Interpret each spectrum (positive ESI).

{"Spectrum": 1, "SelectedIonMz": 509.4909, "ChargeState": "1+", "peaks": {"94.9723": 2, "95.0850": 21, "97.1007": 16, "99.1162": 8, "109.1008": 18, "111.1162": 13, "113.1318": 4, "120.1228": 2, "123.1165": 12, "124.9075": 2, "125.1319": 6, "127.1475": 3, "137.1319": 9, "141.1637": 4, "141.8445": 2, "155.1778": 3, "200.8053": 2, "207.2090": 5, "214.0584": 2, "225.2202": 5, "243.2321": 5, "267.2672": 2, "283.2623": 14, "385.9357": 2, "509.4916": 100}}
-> Best ion formula, uncertain: C33H65O3+. (p = 0.66). tR 29.5 min.
Assigned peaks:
- 95.0850: C7H11+
- 97.1007: C7H13+
- 99.1162: C7H15+
- 109.1008: C8H13+
- 111.1162: C8H15+
- 113.1318: C8H17+
- 123.1165: C9H15+
- 125.1319: C9H17+
- 127.1475: C9H19+
- 137.1319: C10H17+
- 141.1637: C10H21+
- 225.2202: C15H29O+
- 267.2672: C18H35O+
- 283.2623: C18H35O2+
- 509.4916: precursor

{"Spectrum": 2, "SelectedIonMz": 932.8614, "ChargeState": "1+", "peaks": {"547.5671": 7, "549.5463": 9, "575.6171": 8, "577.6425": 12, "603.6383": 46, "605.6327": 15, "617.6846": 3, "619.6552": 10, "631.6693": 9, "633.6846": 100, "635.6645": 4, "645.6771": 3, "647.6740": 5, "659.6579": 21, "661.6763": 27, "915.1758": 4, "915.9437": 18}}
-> Best ion formula, uncertain: C59H114NO6+. tR 29.7 min.

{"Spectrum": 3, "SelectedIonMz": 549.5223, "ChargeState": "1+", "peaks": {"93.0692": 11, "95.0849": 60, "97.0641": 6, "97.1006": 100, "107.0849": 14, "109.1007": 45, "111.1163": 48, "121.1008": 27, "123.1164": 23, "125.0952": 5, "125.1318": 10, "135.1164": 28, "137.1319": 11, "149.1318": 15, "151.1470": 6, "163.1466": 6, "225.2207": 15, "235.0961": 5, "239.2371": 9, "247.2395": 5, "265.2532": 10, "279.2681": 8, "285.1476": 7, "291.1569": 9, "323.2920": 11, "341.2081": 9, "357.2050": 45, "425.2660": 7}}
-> Best ion formula, uncertain: C36H69O3+. (p = 0.54). tR 29.6 min.
Assigned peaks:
- 93.0692: C7H9+
- 95.0849: C7H11+
- 97.0641: C6H9O+
- 97.1006: C7H13+
- 107.0849: C8H11+
- 109.1007: C8H13+
- 111.1163: C8H15+
- 121.1008: C9H13+
- 123.1164: C9H15+
- 125.0952: C8H13O+
- 125.1318: C9H17+
- 135.1164: C10H15+
- 137.1319: C10H17+
- 149.1318: C11H17+
- 151.1470: C11H19+
- 163.1466: C12H19+
- 225.2207: C15H29O+
- 239.2371: C16H31O+
- 279.2681: C19H35O+

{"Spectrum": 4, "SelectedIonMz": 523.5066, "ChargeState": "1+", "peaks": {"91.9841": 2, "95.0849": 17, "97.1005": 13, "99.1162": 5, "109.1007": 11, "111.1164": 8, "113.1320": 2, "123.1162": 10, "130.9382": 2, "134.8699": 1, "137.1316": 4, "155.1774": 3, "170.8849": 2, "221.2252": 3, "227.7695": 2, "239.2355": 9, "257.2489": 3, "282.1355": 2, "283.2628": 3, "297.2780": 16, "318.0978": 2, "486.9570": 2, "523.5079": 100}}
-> Best ion formula, uncertain: C34H67O3+. A better scan would help confirm this. (p = 0.73). tR 29.6 min.
Assigned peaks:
- 95.0849: C7H11+
- 97.1005: C7H13+
- 99.1162: C7H15+
- 109.1007: C8H13+
- 111.1164: C8H15+
- 113.1320: C8H17+
- 123.1162: C9H15+
- 137.1316: C10H17+
- 221.2252: C16H29+
- 239.2355: C16H31O+
- 283.2628: C18H35O2+
- 297.2780: C19H37O2+
- 523.5079: precursor

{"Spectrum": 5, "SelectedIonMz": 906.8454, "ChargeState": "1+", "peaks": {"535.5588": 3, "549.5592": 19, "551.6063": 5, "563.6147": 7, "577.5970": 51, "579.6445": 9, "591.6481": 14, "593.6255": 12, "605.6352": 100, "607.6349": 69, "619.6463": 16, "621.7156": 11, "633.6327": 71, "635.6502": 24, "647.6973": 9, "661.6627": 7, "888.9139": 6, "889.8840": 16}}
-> Best ion formula, uncertain: C57H112NO6+. tR 29.7 min.

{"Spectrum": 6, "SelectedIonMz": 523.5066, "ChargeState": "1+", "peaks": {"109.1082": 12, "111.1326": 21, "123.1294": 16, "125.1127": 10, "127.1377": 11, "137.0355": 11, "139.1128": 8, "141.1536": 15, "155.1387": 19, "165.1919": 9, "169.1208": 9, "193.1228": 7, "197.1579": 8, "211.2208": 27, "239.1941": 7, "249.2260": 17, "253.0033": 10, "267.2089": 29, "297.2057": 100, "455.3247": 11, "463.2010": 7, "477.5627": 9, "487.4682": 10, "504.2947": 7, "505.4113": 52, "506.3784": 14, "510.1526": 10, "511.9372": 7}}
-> Best ion formula, uncertain: C34H67O3+. A better scan would help confirm this. tR 29.6 min.

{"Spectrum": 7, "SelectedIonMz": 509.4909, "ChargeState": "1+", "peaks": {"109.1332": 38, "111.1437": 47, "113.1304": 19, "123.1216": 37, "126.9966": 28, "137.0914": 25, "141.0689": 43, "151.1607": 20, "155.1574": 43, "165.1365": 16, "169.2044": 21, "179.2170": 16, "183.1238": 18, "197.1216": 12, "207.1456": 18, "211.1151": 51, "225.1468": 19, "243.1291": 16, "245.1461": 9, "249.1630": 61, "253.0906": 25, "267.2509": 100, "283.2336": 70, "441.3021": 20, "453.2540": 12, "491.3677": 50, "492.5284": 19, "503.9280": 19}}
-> Best ion formula, uncertain: C33H65O3+. A better scan would help confirm this. Much of the strong signal is not assigned to this ion. tR 29.6 min.

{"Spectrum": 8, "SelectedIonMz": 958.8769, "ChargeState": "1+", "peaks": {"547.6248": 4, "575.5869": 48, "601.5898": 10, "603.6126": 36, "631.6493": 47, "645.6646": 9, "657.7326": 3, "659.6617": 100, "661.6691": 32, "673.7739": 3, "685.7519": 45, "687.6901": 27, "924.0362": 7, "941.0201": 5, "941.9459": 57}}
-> Best ion formula, uncertain: C61H116NO6+. tR 29.7 min.

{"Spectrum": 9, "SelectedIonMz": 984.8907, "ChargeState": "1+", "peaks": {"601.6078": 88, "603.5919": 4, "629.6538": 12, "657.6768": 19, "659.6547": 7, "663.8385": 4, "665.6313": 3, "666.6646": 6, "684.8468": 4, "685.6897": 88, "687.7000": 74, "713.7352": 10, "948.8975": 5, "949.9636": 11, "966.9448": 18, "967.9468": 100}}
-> Best ion formula, uncertain: C63H118NO6+. A better scan would help confirm this. tR 29.6 min.

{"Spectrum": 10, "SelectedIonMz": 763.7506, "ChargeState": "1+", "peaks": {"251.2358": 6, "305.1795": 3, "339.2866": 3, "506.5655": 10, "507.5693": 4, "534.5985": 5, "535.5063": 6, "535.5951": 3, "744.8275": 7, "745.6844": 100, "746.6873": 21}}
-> Best ion formula, uncertain: C50H99O4+. A better scan would help confirm this. tR 29.6 min.

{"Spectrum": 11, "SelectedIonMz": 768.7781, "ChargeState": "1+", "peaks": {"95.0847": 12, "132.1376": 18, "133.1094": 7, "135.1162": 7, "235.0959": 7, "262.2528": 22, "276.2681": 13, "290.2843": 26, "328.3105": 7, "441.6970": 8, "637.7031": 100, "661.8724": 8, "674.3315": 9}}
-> Best ion formula, uncertain: C49H102NO4+. Another ion of the same compound would help confirm this. tR 29.6 min.

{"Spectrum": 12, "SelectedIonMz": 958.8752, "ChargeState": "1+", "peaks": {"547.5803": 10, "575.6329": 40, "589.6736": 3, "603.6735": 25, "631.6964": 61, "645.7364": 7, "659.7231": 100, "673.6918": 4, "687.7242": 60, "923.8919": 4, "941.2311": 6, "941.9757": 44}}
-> Best ion formula, uncertain: C61H116NO6+. tR 29.5 min.

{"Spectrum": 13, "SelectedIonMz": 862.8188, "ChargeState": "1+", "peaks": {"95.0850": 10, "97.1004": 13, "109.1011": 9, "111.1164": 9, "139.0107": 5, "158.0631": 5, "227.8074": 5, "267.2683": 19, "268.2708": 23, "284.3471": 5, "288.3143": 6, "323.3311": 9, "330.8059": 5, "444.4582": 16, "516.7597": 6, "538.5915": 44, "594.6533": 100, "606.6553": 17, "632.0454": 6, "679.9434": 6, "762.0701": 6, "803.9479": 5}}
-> Best ion formula, uncertain: C55H108NO5+. (p = 0.73). tR 29.6 min.
Assigned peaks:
- 95.0850: C7H11+
- 97.1004: C7H13+
- 109.1011: C8H13+
- 111.1164: C8H15+
- 267.2683: C18H35O+
- 538.5915: C36H76NO+
- 594.6533: C40H84NO+

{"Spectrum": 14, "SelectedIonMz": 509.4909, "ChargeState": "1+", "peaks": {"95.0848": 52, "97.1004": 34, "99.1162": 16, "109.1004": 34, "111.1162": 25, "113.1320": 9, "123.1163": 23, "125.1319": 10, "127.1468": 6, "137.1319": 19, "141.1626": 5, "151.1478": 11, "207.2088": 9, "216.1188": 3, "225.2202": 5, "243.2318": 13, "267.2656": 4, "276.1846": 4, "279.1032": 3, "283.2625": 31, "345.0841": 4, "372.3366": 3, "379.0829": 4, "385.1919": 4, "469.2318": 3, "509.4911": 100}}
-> Best ion formula, uncertain: C33H65O3+. (p = 0.66). tR 29.7 min.
Assigned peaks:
- 95.0848: C7H11+
- 97.1004: C7H13+
- 99.1162: C7H15+
- 109.1004: C8H13+
- 111.1162: C8H15+
- 113.1320: C8H17+
- 123.1163: C9H15+
- 125.1319: C9H17+
- 127.1468: C9H19+
- 137.1319: C10H17+
- 141.1626: C10H21+
- 151.1478: C11H19+
- 225.2202: C15H29O+
- 243.2318: C15H31O2+
- 283.2625: C18H35O2+
- 509.4911: precursor

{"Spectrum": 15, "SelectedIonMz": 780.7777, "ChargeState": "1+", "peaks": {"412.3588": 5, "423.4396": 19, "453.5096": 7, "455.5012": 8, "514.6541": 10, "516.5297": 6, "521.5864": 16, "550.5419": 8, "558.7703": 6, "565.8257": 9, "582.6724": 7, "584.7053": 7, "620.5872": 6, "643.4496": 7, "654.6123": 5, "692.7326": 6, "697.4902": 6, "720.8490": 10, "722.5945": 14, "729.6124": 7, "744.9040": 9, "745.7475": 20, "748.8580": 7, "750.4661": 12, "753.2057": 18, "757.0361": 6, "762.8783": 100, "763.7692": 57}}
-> Best ion formula, uncertain: C50H102NO4+. A better scan would help confirm this. tR 29.5 min.

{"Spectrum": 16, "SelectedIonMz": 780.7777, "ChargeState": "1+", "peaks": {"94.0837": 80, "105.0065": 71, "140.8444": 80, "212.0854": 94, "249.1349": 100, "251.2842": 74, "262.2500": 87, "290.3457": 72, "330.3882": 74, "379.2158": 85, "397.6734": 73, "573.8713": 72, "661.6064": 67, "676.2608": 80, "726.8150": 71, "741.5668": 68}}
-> Best ion formula, uncertain: C50H102NO4+. A better scan would help confirm this. tR 29.5 min.

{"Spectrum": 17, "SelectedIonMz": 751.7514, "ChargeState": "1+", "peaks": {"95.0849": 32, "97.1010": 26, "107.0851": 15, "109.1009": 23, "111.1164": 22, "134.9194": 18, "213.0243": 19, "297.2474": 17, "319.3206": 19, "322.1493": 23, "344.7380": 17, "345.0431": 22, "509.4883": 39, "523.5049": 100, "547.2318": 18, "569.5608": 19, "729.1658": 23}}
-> Best ion formula, uncertain: C49H99O4+. tR 29.6 min.

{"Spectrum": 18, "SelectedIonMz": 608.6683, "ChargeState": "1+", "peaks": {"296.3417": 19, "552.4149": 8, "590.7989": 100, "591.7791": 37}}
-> Likely inorganic or metal-containing ion. (p = 0.80). tR 29.7 min.

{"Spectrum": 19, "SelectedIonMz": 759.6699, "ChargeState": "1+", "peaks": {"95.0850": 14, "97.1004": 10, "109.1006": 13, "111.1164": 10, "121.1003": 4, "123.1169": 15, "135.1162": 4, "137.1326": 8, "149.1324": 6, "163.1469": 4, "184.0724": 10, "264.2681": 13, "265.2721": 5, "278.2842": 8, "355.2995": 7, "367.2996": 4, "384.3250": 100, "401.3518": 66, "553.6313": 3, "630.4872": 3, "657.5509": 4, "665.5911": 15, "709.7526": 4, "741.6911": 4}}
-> Tentative formulas, best first: C44H92N2O5P+, score 0.12. By mass alone: 149.1324 C11H17+, 123.1169 C9H15+, 111.1164 C8H15+, 109.1006 C8H13+, 97.1004 C7H13+, 95.0850 C7H11+. tR 29.7 min.

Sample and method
Source given for the study: soil microbial community
Acquired on: LTQ Orbitrap Velos Pro
Preparation in this study: Soil extracted with MPLEx (chloroform/methanol/water); lipid layer analysed by reversed-phase LC-MS/MS (CSH C18, 34 min gradient) on an LTQ Orbitrap Velos Pro, positive mode, HCD and CID.
Method: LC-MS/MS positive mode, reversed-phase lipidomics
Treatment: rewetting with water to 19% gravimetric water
Material: arid grassland soil
Time: 30 min after wet-up
Study: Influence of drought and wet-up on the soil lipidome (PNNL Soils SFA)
Tags: soil lipidomics, drought, wet-up
